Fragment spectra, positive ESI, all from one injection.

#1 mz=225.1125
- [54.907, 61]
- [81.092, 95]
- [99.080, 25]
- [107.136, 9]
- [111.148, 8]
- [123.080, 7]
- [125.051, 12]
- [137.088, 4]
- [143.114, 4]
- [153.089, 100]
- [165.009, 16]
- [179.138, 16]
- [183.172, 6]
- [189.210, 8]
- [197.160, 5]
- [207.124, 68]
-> Ion formula probably C12H17O4+. This scan alone may not settle the call. Much of the strong signal is not assigned to this ion. Retention time: 3.7 min.

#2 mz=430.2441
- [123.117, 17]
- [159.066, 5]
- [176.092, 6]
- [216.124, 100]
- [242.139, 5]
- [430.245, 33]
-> Likely COC(=O)CCC(=O)OCCN1C(C)(C)CC(OC(=O)CCC(=O)OC)CC1(C)C (C21H35NO8, [M+H]+). Likely class: Carboxylic acids and derivatives. Retention time: 3.8 min.
Structure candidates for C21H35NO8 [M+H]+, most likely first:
  COC(=O)CCC(=O)OCCN1C(C)(C)CC(OC(=O)CCC(=O)OC)CC1(C)C: 76%
  something else: 24%
Peak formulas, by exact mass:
  m/z 123.117 C9H15+
  m/z 159.066 C7H11O4+ (*CCOC(=O)CCC(=O)OC)
  m/z 176.092 C7H14NO4+
  m/z 216.124 C10H18NO4+
  m/z 242.139 C12H20NO4+
  m/z 430.245 precursor

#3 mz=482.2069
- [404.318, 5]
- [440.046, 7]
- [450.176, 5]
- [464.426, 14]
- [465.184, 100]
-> Candidate ion formulas, none certain: C24H31F3N3O2S+ (33% of fragment height). Retention time: 3.8 min.

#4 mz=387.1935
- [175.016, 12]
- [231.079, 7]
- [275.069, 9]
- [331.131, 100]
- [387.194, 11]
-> Neutral losses: C4H8 to 331.131. Candidate ion formulas, none certain: C19H32O6P+ (100% of fragment height); C24H28NaO3+ (100% of fragment height). Under C19H32O6P+: fragment formulas: 331.131 C15H24O6P+, 275.069 C11H16O6P+, 231.079 C10H16O4P+, 175.016 C6H8O4P+. Retention time: 3.9 min.

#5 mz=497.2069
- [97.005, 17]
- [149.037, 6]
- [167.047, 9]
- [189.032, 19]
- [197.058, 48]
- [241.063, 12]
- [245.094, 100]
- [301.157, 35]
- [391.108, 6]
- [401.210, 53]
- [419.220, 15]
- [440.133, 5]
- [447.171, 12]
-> Ion formula probably C21H39O9P2+. Retention time: 4.1 min.
Peak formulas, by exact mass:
  m/z 97.005 CH6O3P+
  m/z 149.037 C5H10O3P+
  m/z 167.047 C5H12O4P+
  m/z 189.032 C7H10O4P+
  m/z 197.058 C6H14O5P+
  m/z 241.063 C11H14O4P+
  m/z 245.094 C11H18O4P+
  m/z 301.157 C15H26O4P+
  m/z 401.210 C20H34O6P+
  m/z 447.171 C20H33O7P2+

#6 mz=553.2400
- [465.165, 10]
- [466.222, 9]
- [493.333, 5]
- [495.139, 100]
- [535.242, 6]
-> Ion formula probably C29H38NaO9+. This scan alone may not settle the call. Much of the strong signal is not assigned to this ion. Retention time: 4.1 min.

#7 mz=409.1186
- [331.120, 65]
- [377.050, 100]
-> Likely metal adduct ion. This scan alone may not settle the call. Retention time: 4.3 min.

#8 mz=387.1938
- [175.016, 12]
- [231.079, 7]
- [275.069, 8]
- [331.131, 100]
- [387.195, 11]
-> Neutral losses: C4H8 to 331.131. Candidate ion formulas, none certain: C19H32O6P+ (100% of fragment height). Retention time: 4.4 min.

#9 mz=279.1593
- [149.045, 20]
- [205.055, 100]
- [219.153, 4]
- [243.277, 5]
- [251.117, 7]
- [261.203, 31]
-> The ion is C16H23O4+. This scan alone may not settle the call. Much of the strong signal is not assigned to this ion. Retention time: 4.7 min.

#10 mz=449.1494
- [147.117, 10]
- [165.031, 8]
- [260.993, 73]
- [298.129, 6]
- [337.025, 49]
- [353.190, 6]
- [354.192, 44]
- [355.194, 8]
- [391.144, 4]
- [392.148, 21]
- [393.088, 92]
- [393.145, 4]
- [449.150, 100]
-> Neutral losses: C4H8 to 393.088. Fragments with one fitting formula: 147.117 C11H15+. Retention time: 4.8 min.

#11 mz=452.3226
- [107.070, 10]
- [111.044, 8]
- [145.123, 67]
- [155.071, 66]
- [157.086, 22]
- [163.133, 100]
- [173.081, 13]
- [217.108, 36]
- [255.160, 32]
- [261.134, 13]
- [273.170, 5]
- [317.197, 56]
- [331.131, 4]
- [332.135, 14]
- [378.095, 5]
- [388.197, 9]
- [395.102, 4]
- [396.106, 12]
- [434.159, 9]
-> Likely Bis[2-(2-butoxyethoxy)ethyl] hexandioate, CCCCOCCOCCOC(=O)CCCCC(=O)OCCOCCOCCCC (C22H42O8, [M+NH4]+). Retention time: 4.9 min.
Structure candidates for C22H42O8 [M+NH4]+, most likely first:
  Bis[2-(2-butoxyethoxy)ethyl] hexandioate, CCCCOCCOCCOC(=O)CCCCC(=O)OCCOCCOCCCC: 72%
  bis[2-[2-(2-methylpropoxy)ethoxy]ethyl] hexanedioate, CC(C)COCCOCCOC(=O)CCCCC(=O)OCCOCCOCC(C)C: 7%
  bis[2-(2-butoxyethoxy)ethyl] 3-methylpentanedioate, CCCCOCCOCCOC(=O)CC(C)CC(=O)OCCOCCOCCCC: 3%
  something else: 18%
Peak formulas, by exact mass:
  m/z 107.070 C4H11O3+
  m/z 111.044 C6H7O2+
  m/z 145.123 C8H17O2+ (*CCOCCOCCCC)
  m/z 155.071 C8H11O3+
  m/z 157.086 C8H13O3+
  m/z 163.133 C8H19O3+ (*OCCOCCOCCCC)
  m/z 173.081 C8H13O4+
  m/z 217.108 C10H17O5+

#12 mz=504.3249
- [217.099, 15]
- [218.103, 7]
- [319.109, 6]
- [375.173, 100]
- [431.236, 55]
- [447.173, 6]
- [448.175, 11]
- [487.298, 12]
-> Ion formula probably C29H47NO4P+. Retention time: 4.9 min.
Structure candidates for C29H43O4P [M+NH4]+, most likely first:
  CC(C)(C)c1cc2c(c(C(C)(C)C)c1)OP(=O)(O)Oc1c(cc(C(C)(C)C)cc1C(C)(C)C)C2: 47%
  something else: 53%
Peak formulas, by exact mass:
  m/z 217.099 C10H18O3P+
  m/z 319.109 C17H20O4P+
  m/z 375.173 C21H28O4P+
  m/z 431.236 C25H36O4P+
  m/z 487.298 C29H44O4P+

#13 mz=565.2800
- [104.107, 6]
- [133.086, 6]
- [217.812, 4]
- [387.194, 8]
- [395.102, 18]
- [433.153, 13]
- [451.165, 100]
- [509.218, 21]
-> Neutral losses: C4H8 to 509.218. Fragments with one fitting formula: 133.086 C6H13O3+, 104.107 C5H14NO+. Retention time: 5.1 min.

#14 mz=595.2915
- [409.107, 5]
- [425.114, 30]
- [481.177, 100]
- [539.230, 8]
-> Candidate ion formulas, none certain: C35H39N4O5+ (85% of fragment height). Retention time: 5.2 min.

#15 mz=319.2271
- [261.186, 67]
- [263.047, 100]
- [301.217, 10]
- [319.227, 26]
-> The ion is C20H31O3+. Retention time: 5.2 min.

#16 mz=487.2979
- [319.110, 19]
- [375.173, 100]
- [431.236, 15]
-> [M+H]+ of C29H43O4P; best candidate, uncertain: CC(C)(C)c1cc2c(c(C(C)(C)C)c1)OP(=O)(O)Oc1c(cc(C(C)(C)C)cc1C(C)(C)C)C2. Likely class: Organic phosphoric acids and derivatives. Retention time: 5.3 min.
Structure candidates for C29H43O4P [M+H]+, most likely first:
  CC(C)(C)c1cc2c(c(C(C)(C)C)c1)OP(=O)(O)Oc1c(cc(C(C)(C)C)cc1C(C)(C)C)C2: 54%
  CC(C)(C)c1ccc2c(C(C)(C)C)c1Cc1c(C(C)(C)C)ccc(c1C(C)(C)C)OP(=O)(O)O2: 4%
  COP1(=O)Oc2c(cc(C(C)(C)C)cc2C(C)(C)C)-c2cc(C(C)(C)C)cc(C(C)(C)C)c2O1: 4%
  CC(C)(C)c1cc2c(c(C(C)(C)C)c1)Cc1c(cc(C(C)(C)C)cc1C(C)(C)C)OP(=O)(O)O2: 4%
  something else: 34%
Peak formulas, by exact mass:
  m/z 319.110 C17H20O4P+
  m/z 375.173 C21H28O4P+
  m/z 431.236 C25H36O4P+

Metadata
MS platform: LTQ Velos ETD
Method: lipidomics LC-MS/MS positive mode
Run type: pooled QC
Title: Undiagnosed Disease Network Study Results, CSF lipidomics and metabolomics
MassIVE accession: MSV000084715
